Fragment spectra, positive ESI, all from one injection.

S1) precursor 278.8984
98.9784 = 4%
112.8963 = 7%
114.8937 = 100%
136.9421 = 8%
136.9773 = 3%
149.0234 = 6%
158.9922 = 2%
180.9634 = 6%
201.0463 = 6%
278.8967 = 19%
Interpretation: Likely inorganic or metal-containing ion. Estimated probability 0.80. Eluted at 0.4 min.

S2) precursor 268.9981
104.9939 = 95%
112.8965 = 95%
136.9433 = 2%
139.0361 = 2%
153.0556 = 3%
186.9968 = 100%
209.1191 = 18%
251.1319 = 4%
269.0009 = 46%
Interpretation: Probably not a sample metabolite as such: salt cluster ion, C6H9O6Na4+. Estimated probability 0.89. Eluted at 0.4 min.

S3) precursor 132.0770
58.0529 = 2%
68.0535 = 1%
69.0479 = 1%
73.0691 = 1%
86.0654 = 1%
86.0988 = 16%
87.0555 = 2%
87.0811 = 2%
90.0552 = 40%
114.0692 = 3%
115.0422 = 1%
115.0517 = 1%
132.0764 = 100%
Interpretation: [M+H]+ of C4H9N3O2, probably Creatine, CN(CC(=O)O)C(=N)N. A better scan would help confirm this. Estimated probability 0.87. Eluted at 0.4 min.
Fragment ions: 87.0555 C3H7N2O+ (CH3NO lost) | 90.0552 C3H8NO2+ (CH2N2 lost) | 132.0764 C4H10N3O2+ (precursor)
Candidates for C4H9N3O2 [M+H]+, with the chance of each: 0.87 Creatine, CN(CC(=O)O)C(=N)N | 0.13 none of these

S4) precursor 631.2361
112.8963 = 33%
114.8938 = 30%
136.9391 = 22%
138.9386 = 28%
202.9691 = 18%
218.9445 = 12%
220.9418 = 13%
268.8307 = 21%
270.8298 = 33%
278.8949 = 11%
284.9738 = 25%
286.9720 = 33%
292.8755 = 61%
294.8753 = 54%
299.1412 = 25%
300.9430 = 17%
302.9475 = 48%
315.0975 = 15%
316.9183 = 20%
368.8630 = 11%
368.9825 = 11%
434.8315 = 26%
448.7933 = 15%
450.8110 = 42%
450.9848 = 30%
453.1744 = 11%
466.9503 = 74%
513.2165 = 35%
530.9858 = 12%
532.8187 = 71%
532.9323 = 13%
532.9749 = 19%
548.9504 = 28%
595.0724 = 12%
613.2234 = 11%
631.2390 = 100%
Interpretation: Best ion formula, uncertain: C30H40NaO13+. A better scan would help confirm this. Some main peaks are unassigned, so the spectrum may be mixed. Eluted at 0.4 min.

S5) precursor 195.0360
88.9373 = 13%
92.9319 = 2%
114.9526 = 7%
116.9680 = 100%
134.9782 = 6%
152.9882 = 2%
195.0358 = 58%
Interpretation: Likely inorganic or metal-containing ion. Estimated probability 0.80. Eluted at 0.2 min.

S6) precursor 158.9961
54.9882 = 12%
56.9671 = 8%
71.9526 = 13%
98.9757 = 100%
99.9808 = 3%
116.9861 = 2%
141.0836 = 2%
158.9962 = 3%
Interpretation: Likely inorganic or metal-containing ion. Estimated probability 0.80. Eluted at 0.1 min.

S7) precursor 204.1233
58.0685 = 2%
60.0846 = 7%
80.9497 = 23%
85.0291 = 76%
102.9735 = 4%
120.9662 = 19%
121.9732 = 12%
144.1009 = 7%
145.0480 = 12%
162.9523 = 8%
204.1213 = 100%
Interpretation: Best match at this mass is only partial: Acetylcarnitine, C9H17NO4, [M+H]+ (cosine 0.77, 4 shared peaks). No confident formula. Fragments with one fitting formula: 85.0291 C4H5O2+. Eluted at 0.4 min.

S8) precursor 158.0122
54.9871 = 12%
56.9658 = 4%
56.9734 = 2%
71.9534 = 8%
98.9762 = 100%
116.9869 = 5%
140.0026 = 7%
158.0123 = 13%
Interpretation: Likely inorganic or metal-containing ion. Estimated probability 0.80. Eluted at 0.1 min.

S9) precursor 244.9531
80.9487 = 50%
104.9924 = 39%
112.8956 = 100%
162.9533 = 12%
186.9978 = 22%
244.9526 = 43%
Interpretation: Likely inorganic or metal-containing ion. Estimated probability 0.80. Eluted at 0.4 min.

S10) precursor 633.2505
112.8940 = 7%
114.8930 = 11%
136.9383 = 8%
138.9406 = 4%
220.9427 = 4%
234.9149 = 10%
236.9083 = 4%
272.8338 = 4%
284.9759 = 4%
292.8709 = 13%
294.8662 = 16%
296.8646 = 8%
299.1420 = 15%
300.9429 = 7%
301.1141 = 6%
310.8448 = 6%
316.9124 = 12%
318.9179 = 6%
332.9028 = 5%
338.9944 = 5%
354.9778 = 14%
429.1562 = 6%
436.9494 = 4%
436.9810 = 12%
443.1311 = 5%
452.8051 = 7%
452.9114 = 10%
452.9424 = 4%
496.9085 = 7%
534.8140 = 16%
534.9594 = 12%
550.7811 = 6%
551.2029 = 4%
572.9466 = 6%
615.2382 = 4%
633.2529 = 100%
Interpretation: Composition C33H37N4O9+; not identified further. A better scan would help confirm this. Eluted at 0.4 min.

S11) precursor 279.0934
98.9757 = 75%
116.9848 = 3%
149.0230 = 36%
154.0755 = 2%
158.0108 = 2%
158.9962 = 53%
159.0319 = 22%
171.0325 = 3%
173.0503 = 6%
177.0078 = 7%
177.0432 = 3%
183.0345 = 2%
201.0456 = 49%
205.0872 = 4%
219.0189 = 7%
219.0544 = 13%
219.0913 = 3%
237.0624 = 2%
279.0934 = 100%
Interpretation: Composition C18H16OP+; not identified further. Some main peaks are unassigned, so the spectrum may be mixed. Eluted at 0.1 min.

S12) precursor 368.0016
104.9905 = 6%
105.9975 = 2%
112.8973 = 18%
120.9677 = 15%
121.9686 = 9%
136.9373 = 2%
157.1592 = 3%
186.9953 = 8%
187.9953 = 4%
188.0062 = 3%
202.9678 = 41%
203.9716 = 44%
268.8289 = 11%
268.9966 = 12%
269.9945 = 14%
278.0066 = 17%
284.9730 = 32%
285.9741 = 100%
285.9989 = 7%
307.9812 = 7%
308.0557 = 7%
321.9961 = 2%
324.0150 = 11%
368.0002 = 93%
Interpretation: Likely inorganic or metal-containing ion. Estimated probability 0.80. Eluted at 0.4 min.

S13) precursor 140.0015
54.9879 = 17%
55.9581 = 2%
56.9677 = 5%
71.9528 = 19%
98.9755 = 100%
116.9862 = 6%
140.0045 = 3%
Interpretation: Likely inorganic or metal-containing ion. Estimated probability 0.80. Eluted at 0.1 min.

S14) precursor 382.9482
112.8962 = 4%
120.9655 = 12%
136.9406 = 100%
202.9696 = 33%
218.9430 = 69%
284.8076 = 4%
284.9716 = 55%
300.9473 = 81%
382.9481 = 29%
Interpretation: Likely inorganic or metal-containing ion. Estimated probability 0.80. Eluted at 0.4 min.

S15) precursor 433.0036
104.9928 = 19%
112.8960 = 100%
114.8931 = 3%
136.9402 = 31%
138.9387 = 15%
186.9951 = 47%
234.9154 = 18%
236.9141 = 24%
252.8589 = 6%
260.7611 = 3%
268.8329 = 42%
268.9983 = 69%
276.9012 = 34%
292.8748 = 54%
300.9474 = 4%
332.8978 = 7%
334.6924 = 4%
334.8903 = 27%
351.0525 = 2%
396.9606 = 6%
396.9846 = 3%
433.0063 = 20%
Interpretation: Likely inorganic or metal-containing ion. Estimated probability 0.80. Eluted at 0.4 min.

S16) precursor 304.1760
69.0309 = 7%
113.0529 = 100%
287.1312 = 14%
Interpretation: Best ion formula, uncertain: C14H26NO6+. Some main peaks are unassigned, so the spectrum may be mixed. Eluted at 0.3 min.

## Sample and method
Species: Homo sapiens
Study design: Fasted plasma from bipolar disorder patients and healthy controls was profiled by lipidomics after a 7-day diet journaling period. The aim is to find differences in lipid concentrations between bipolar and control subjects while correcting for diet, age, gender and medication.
Clinical group: healthy control
Method: positive mode QTOF
Material: fasted plasma
Data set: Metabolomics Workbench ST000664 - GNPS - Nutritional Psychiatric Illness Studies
